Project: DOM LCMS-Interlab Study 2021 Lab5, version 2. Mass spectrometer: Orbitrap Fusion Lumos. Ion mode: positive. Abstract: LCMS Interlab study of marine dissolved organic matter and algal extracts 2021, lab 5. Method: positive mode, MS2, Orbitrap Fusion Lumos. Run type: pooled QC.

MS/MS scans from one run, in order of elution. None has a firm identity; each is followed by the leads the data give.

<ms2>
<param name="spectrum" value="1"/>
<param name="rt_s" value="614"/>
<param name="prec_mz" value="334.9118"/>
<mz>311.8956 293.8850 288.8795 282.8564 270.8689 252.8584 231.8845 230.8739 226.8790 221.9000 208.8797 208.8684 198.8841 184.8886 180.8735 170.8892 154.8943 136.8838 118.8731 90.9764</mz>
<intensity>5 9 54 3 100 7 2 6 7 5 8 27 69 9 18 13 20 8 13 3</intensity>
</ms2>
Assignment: Reads as inorganic or metal-containing ion.

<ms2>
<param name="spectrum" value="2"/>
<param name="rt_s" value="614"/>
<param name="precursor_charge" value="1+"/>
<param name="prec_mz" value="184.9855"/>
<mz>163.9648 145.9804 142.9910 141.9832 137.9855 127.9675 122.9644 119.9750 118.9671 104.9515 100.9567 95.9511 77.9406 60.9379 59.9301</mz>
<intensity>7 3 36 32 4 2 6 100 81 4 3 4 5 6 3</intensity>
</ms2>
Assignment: Reads as inorganic or metal-containing ion.

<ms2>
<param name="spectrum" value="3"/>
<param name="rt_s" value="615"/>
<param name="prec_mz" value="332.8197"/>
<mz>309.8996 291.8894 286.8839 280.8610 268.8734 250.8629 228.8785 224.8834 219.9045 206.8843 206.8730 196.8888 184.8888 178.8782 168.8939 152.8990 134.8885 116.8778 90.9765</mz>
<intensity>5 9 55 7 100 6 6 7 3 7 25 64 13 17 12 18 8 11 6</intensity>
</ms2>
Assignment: Reads as inorganic or metal-containing ion.

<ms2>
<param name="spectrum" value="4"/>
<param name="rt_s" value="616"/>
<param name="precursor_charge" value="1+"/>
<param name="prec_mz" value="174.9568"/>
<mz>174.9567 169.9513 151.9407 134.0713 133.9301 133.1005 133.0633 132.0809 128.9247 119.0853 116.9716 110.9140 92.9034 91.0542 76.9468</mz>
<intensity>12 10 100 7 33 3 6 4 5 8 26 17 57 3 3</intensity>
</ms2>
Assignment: Reads as inorganic or metal-containing ion.

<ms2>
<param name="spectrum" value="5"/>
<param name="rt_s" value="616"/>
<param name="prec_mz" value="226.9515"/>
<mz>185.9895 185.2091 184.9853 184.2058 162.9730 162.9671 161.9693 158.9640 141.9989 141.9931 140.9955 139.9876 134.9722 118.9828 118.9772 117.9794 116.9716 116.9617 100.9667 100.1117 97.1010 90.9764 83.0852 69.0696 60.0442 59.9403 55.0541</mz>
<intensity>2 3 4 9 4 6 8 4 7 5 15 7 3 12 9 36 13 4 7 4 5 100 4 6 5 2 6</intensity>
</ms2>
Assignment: Reads as inorganic or metal-containing ion.

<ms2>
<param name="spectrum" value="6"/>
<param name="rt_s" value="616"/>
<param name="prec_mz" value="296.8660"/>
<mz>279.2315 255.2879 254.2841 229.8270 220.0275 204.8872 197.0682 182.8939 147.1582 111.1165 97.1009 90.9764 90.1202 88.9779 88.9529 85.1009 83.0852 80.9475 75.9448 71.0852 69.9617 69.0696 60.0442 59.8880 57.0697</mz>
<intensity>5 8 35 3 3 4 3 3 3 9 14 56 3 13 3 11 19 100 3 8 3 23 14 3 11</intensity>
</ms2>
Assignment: Not annotated.

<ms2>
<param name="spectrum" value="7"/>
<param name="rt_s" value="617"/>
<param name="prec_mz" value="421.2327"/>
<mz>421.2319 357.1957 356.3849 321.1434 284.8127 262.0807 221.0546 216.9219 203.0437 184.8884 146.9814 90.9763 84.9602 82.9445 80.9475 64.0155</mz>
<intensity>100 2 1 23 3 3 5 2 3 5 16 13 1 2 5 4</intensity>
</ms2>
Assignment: [M+Na]+ of C18H39O7P, probably Tri(butoxyethyl)phosphate, CCCCOCCOP(=O)(OCCOCCCC)OCCOCCCC. Class: Organic phosphoric acids and derivatives. Another ion of the same compound would help confirm this.
Fragment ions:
  421.2319: precursor
  321.1434: C12H27NaO6P+ loss of C6H12O
  221.0546: C6H15NaO5P+
  203.0437: C6H13NaO4P+
  146.9814: C2H5NaO4P+

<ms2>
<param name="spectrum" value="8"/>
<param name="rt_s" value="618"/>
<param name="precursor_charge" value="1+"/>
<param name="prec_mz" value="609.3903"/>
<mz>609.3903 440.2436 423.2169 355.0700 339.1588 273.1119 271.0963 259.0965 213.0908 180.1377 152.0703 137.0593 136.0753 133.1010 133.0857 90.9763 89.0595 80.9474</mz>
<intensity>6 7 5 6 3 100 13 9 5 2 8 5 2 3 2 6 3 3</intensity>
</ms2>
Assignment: [M+H]+ of C36H52N2O6; best candidate, uncertain: COc1cc(CNC(=O)CCCCC=CC(C)C)cc(-c2cc(CNC(=O)CCCCC=CC(C)C)cc(OC)c2O)c1O.
Chance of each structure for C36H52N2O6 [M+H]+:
  COc1cc(CNC(=O)CCCCC=CC(C)C)cc(-c2cc(CNC(=O)CCCCC=CC(C)C)cc(OC)c2O)c1O: 0.51
  COc1c(O)ccc(CNC(=O)CCCCC=CC(C)C)c1-c1c(CNC(=O)CCCCC=CC(C)C)ccc(O)c1OC: 0.06
  COc1cc(CNC(=O)CCCCC=CC(C)C)cc(-c2c(CNC(=O)CCCCC=CC(C)C)ccc(O)c2OC)c1O: 0.06
  COc1cc(CNC(=O)CCCCC=CC(C)C)ccc1Oc1cc(CNC(=O)CCCCC=CC(C)C)cc(OC)c1O: 0.05
  other: 0.32
Fragment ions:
  609.3903: precursor
  440.2436: C26H34NO5+ loss of C10H19NO
  423.2169: C26H31O5+ loss of C10H22N2O
  273.1119: C16H17O4+
  271.0963: C16H15O4+
  259.0965: C15H15O4+
  213.0908: C14H13O2+
  152.0703: C8H10NO2+
  137.0593: C8H9O2+

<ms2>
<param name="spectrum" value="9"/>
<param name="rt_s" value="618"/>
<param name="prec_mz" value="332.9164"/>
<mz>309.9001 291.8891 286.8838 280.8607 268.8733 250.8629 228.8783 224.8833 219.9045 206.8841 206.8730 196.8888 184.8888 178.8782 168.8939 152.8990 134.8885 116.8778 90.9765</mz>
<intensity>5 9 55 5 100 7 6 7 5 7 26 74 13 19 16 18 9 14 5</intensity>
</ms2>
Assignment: Reads as inorganic or metal-containing ion.

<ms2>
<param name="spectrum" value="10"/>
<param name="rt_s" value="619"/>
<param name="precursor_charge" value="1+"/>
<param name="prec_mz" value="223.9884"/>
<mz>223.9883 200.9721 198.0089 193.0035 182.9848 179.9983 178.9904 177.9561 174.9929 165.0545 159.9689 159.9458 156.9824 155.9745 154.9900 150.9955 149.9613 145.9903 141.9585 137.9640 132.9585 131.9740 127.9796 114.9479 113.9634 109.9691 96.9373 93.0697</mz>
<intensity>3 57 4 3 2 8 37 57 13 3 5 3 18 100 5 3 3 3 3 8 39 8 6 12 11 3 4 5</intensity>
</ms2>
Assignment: Reads as inorganic or metal-containing ion.

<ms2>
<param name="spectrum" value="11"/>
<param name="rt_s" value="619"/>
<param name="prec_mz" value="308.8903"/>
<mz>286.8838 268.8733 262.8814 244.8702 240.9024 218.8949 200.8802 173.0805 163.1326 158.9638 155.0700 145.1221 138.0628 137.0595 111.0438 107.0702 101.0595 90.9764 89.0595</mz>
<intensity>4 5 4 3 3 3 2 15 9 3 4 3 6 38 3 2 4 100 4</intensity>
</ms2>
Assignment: No annotation.

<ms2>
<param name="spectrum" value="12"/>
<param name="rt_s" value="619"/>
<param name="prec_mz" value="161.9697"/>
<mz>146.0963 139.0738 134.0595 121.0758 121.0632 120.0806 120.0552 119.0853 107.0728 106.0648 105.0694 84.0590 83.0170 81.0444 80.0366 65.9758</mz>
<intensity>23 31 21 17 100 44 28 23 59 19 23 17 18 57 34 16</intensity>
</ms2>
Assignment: No confident match or formula.

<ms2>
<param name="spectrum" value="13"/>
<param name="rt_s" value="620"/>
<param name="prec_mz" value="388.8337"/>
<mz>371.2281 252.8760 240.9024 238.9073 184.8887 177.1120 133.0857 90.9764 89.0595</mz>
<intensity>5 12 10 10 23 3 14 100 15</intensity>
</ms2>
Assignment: Reads as inorganic or metal-containing ion.

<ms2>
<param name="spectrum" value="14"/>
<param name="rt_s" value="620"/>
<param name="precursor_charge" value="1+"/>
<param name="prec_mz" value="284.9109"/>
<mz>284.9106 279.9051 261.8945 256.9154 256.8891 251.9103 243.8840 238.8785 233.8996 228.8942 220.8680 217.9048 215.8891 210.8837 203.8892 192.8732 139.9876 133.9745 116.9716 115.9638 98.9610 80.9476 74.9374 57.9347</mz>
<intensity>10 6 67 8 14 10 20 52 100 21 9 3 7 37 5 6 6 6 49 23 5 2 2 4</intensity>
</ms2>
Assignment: Reads as inorganic or metal-containing ion.

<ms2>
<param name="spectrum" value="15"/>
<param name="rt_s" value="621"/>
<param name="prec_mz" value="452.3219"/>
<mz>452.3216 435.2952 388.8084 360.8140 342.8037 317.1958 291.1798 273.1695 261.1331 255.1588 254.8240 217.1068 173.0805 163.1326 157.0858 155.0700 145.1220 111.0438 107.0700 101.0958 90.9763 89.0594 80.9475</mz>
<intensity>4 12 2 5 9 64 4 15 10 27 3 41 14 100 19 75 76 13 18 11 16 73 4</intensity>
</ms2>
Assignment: [M+NH4]+ of C22H42O8; best candidate, uncertain: Bis[2-(2-butoxyethoxy)ethyl] hexandioate, CCCCOCCOCCOC(=O)CCCCC(=O)OCCOCCOCCCC.
Chance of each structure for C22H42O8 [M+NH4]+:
  Bis[2-(2-butoxyethoxy)ethyl] hexandioate, CCCCOCCOCCOC(=O)CCCCC(=O)OCCOCCOCCCC: 0.69
  bis[2-(2-butoxyethoxy)ethyl] 2-propylpropanedioate, CCCCOCCOCCOC(=O)C(CCC)C(=O)OCCOCCOCCCC: 0.03
  other: 0.28
Fragment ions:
  452.3216: precursor
  435.2952: C22H43O8+ loss of NH3
  217.1068: C10H17O5+
  173.0805: C8H13O4+
  163.1326: C8H19O3+
  157.0858: C8H13O3+
  155.0700: C8H11O3+
  145.1220: C8H17O2+
  111.0438: C6H7O2+
  107.0700: C4H11O3+
  101.0958: C6H13O+
  89.0594: C4H9O2+

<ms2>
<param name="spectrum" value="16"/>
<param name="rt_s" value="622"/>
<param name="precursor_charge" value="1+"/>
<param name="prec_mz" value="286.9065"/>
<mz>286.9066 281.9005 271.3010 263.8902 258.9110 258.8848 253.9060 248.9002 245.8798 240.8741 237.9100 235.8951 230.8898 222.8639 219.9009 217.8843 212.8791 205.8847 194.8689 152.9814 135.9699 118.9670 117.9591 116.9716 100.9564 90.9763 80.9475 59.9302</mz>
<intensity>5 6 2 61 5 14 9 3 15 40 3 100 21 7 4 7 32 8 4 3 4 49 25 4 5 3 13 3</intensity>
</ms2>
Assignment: Reads as inorganic or metal-containing ion.
